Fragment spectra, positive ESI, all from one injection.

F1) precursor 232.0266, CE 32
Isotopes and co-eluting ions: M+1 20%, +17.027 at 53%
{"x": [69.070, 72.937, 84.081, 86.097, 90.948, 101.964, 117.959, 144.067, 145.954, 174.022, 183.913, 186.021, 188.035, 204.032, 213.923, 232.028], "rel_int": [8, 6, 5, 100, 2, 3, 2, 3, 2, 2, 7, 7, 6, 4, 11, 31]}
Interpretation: Likely inorganic or metal-containing ion. (p = 0.80). Elutes at 109 s.

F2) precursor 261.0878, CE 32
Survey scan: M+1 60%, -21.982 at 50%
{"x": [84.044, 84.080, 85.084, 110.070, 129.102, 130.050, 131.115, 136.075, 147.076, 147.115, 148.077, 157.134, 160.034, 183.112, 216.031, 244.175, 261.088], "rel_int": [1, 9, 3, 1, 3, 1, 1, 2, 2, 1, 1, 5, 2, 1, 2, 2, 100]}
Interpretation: Unassigned. Elutes at 108 s.

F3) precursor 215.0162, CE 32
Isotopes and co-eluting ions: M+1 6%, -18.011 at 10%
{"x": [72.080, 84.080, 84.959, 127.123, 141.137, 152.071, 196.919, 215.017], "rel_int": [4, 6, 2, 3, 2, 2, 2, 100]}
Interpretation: Likely inorganic or metal-containing ion. A better scan would help confirm this. (p = 0.78). Elutes at 104 s.

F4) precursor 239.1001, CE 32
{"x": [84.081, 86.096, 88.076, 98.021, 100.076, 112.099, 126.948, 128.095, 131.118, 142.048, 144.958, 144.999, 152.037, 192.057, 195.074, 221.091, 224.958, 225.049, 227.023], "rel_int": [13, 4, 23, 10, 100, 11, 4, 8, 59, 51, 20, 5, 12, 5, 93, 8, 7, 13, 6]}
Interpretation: Tentative formulas, best first: C9H16N2NaO4+ (score 0.51, explains 71%). The first would be C9H16N2O4 as [M+Na]+. Under C9H16N2NaO4+: assigned ions: 221.091 C9H14N2NaO3+, 195.074 C7H12N2NaO3+, 142.048 C4H9NNaO3+, 131.118 C6H15N2O+, 100.076 C5H10NO+, 98.021 C2H5NNaO2+, 88.076 C4H10NO+, 84.081 C5H10N+. The spectrum may be mixed. Elutes at 109 s.

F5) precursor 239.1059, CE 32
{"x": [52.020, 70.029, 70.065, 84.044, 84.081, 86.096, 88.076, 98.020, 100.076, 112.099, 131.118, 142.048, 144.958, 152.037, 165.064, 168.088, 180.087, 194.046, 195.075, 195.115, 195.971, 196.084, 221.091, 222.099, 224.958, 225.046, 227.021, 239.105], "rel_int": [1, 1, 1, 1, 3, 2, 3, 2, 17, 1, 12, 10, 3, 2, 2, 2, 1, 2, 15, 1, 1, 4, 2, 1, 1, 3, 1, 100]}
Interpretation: Fragments with one fitting formula: 131.118 C6H15N2O+, 100.076 C5H10NO+, 88.076 C4H10NO+, 86.096 C5H12N+, 84.081 C5H10N+, 70.065 C4H8N+. The spectrum may be mixed. Elutes at 109 s.

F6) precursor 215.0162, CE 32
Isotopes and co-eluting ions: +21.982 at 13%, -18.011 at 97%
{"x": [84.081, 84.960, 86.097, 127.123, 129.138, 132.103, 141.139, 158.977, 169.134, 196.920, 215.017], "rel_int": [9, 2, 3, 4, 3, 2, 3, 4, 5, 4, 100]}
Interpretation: Likely inorganic or metal-containing ion. A better scan would help confirm this. (p = 0.78). Elutes at 108 s.

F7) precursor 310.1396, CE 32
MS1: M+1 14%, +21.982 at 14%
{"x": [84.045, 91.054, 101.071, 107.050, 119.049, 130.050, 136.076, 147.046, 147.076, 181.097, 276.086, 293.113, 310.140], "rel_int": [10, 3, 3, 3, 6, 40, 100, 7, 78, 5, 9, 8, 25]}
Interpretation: Likely tyrosylglutamine, NC(=O)CCC(NC(=O)C(N)Cc1ccc(O)cc1)C(=O)O or a close isomer (C14H19N3O5, [M+H]+). Likely class: Carboxylic acids and derivatives. (p = 0.77). Elutes at 102 s.
Peak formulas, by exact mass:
- 310.140 precursor
- 293.113 C14H17N2O5+
- 181.097 C9H13N2O2+
- 147.076 C5H11N2O3+
- 136.076 C8H10NO+
- 130.050 C5H8NO3+
- 119.049 C8H7O+
- 84.045 C4H6NO+
Ranked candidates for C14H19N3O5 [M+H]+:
- tyrosylglutamine, NC(=O)CCC(NC(=O)C(N)Cc1ccc(O)cc1)C(=O)O (77%)
- something else (23%)

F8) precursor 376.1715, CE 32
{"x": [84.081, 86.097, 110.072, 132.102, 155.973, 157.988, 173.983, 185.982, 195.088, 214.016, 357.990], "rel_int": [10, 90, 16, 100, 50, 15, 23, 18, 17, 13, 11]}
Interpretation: Ion formula probably C15H26N3O8+. This spectrum alone may not be enough to confirm it. (p = 0.72). Elutes at 109 s.
Peak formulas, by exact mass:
- 132.102 C6H14NO2+
- 110.072 C5H8N3+
- 86.097 C5H12N+
- 84.081 C5H10N+
Ranked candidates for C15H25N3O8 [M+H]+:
- Ile-Asp-Glu, CCC(C)C(N)C(=O)NC(CC(=O)O)C(=O)NC(CCC(=O)O)C(=O)O (15%)
- something else (85%)

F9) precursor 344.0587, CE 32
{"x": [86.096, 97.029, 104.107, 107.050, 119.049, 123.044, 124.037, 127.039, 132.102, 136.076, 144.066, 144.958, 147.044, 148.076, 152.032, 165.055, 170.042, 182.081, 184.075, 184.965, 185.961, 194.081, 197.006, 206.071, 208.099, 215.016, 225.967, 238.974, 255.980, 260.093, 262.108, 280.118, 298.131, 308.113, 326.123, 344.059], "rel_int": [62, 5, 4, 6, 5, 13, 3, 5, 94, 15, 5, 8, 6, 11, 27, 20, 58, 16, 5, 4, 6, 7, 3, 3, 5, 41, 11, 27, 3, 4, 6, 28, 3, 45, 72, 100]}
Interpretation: Ion formula C11H15NNaO10+; adduct and structure open. A better scan would help confirm this. The spectrum may be mixed. Elutes at 107 s.

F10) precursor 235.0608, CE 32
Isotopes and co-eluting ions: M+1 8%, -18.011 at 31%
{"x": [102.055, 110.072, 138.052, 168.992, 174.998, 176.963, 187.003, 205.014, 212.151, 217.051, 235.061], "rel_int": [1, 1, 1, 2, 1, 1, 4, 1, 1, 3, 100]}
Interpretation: Mass differences fit H2O to 217.051. Fragments with one fitting formula: 110.072 C5H8N3+, 102.055 C4H8NO2+. Often a marker: 110.072 (histidine immonium); isomers are possible. Elutes at 102 s.

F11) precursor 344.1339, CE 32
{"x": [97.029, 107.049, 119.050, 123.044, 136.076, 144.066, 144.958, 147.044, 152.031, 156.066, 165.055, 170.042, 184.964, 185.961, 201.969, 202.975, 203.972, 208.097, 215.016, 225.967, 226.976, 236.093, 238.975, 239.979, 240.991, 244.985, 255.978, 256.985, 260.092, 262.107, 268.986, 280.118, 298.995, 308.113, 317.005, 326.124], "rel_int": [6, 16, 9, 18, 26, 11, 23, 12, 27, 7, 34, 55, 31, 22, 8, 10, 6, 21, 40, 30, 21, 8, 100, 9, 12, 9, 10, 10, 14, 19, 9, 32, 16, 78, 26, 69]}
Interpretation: Ion formula probably C15H22NO8+. (p = 0.50) The spectrum may be mixed. Elutes at 104 s.
Peak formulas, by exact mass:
- 326.124 C15H20NO7+
- 308.113 C15H18NO6+
- 280.118 C14H18NO5+
- 262.107 C14H16NO4+
- 260.092 C14H14NO4+
- 208.097 C11H14NO3+
- 165.055 C9H9O3+
- 156.066 C7H10NO3+
- 147.044 C9H7O2+
- 144.066 C6H10NO3+
- 136.076 C8H10NO+
- 123.044 C7H7O2+
- 119.050 C8H7O+
- 107.049 C7H7O+
- 97.029 C5H5O2+

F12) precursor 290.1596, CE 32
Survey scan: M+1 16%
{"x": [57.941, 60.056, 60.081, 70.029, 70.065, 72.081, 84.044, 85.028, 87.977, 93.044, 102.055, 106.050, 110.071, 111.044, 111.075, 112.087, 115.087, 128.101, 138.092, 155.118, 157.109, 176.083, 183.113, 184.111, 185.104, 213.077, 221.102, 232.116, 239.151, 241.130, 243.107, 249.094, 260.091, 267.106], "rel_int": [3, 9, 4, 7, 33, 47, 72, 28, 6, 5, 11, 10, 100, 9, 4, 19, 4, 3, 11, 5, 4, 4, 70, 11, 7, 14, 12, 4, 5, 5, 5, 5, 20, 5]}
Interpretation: Fragments with one fitting formula: 138.092 C8H12NO+, 112.087 C5H10N3+, 110.071 C5H8N3+, 106.050 C3H8NO3+, 102.055 C4H8NO2+, 93.044 C5H5N2+, 85.028 C4H5O2+, 84.044 C4H6NO+, 72.081 C4H10N+, 70.065 C4H8N+, 70.029 C3H4NO+. Often a marker: 110.071 (histidine immonium), 85.028 (the acylcarnitine marker), 84.044 (glutamate or glutamine fragment); isomers are possible. Elutes at 103 s.

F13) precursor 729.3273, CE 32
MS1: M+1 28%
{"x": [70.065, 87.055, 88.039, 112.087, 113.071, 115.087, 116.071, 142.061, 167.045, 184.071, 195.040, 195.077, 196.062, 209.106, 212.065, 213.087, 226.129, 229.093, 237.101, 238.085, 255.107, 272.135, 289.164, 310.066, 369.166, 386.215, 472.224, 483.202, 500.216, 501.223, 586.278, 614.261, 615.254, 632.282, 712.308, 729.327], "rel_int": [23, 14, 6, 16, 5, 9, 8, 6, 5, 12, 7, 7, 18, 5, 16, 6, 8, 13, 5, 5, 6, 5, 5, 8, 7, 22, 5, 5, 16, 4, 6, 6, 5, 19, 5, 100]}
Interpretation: Fragments with one fitting formula: 142.061 C5H8N3O2+, 116.071 C5H10NO2+, 115.087 C5H11N2O+, 113.071 C5H9N2O+, 112.087 C5H10N3+, 88.039 C3H6NO2+, 87.055 C3H7N2O+, 70.065 C4H8N+. Often a marker: 70.065 (proline immonium); isomers are possible. Elutes at 103 s.

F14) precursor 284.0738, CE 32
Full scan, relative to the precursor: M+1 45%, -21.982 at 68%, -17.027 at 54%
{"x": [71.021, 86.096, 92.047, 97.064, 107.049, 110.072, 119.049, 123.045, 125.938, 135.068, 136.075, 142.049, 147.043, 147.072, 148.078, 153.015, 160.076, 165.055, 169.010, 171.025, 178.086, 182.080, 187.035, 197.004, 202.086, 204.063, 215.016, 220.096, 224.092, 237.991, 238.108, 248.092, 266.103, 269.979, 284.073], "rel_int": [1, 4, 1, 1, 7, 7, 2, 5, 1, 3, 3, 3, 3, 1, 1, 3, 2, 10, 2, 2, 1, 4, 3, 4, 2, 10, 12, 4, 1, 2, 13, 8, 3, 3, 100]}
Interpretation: Fragments with one fitting formula: 123.045 C7H7O2+, 110.072 C5H8N3+, 107.049 C7H7O+, 86.096 C5H12N+. Often a marker: 110.072 (histidine immonium), 86.096 (leucine or isoleucine immonium); isomers are possible. Elutes at 107 s.

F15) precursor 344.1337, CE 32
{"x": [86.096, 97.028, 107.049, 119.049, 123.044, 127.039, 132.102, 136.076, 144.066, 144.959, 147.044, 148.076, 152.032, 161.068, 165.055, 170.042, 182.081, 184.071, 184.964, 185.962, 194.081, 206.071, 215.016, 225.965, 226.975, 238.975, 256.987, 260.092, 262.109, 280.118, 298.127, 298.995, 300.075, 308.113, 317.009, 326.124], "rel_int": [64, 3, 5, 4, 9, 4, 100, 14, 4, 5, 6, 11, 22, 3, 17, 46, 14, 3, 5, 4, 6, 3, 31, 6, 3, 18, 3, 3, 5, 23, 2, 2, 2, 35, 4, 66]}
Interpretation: Likely N-Fructosyl tyrosine, O=C(O)C(Cc1ccc(O)cc1)NCC1(O)OC(CO)C(O)C1O or a close isomer (C15H21NO8, [M+H]+). Likely class: Carboxylic acids and derivatives. (p = 0.71) The spectrum may be mixed. Elutes at 108 s.
Peak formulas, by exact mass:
- 326.124 C15H20NO7+
- 308.113 C15H18NO6+
- 280.118 C14H18NO5+
- 194.081 C10H12NO3+
- 182.081 C9H12NO3+
- 165.055 C9H9O3+
- 148.076 C9H10NO+
- 147.044 C9H7O2+
- 136.076 C8H10NO+
- 132.102 C6H14NO2+
- 123.044 C7H7O2+
- 119.049 C8H7O+
- 107.049 C7H7O+
- 86.096 C5H12N+
Ranked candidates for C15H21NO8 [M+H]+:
- N-Fructosyl tyrosine, O=C(O)C(Cc1ccc(O)cc1)NCC1(O)OC(CO)C(O)C1O (7%)
- N-(1-deoxy-fructopyranos-1-yl)-tyrosine betaine, O=C(O)C(Cc1ccc(O)cc1)NCC1(O)OCC(O)C(O)C1O (3%)
- something else (90%)

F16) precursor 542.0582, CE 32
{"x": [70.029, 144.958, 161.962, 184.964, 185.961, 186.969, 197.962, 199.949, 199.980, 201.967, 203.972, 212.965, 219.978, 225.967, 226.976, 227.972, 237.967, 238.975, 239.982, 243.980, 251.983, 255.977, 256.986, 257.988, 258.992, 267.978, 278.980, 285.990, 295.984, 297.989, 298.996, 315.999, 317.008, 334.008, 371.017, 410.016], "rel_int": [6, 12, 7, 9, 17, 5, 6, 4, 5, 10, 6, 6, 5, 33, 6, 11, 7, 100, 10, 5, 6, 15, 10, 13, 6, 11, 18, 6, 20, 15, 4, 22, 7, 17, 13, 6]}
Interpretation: Likely inorganic or metal-containing ion. (p = 0.80). Elutes at 106 s.

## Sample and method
Organism: Homo sapiens
Mass spectrometer: Thermo Q Exactive HF-X Orbitrap
Preparation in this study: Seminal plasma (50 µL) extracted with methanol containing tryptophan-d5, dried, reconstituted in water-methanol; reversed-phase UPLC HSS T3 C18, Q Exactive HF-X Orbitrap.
Birth outcome: Not-live birth
Clinical group: normal semen quality
Material: seminal plasma
Run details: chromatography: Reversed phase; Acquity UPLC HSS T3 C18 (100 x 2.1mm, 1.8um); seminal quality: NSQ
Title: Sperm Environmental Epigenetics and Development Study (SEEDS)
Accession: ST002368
